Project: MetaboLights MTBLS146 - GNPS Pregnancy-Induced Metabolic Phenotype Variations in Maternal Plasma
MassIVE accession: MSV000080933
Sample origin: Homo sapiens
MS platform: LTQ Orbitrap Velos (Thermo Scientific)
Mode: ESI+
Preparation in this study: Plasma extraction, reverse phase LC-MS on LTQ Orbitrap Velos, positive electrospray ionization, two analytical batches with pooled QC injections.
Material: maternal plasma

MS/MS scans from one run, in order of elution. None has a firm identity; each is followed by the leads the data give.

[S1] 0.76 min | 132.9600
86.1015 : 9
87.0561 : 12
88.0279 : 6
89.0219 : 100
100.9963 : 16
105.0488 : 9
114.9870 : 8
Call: Reads as inorganic or metal-containing ion. A better scan would help confirm this.

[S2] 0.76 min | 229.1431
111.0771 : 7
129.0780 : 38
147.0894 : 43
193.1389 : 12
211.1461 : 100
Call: Composition C12H21O4+; not identified further. A better scan would help confirm this. Much of the strong signal is not assigned to this ion.

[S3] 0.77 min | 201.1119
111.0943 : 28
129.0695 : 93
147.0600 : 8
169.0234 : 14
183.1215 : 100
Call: Ion formula probably C10H17O4+. A better scan would help confirm this. Much of the strong signal is not assigned to this ion.

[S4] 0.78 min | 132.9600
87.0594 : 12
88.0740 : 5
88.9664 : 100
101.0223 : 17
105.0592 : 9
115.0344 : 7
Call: Reads as inorganic or metal-containing ion. A better scan would help confirm this.

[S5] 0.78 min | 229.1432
83.1067 : 5
111.0770 : 7
129.0768 : 41
141.0839 : 5
147.0780 : 46
193.1048 : 11
211.1338 : 100 "C12H19O3+"
Call: Ion formula probably C12H21O4+. A better scan would help confirm this.

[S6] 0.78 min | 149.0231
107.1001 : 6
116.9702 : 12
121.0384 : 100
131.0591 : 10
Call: Ion formula probably C8H5O3+. Much of the strong signal is not assigned to this ion.

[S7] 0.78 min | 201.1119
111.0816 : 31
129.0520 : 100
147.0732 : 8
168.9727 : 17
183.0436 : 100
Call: Ion formula probably C10H17O4+. A better scan would help confirm this. Much of the strong signal is not assigned to this ion.

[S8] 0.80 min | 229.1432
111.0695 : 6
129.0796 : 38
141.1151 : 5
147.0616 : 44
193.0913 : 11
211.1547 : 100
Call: Composition C12H21O4+; not identified further. A better scan would help confirm this. Much of the strong signal is not assigned to this ion.
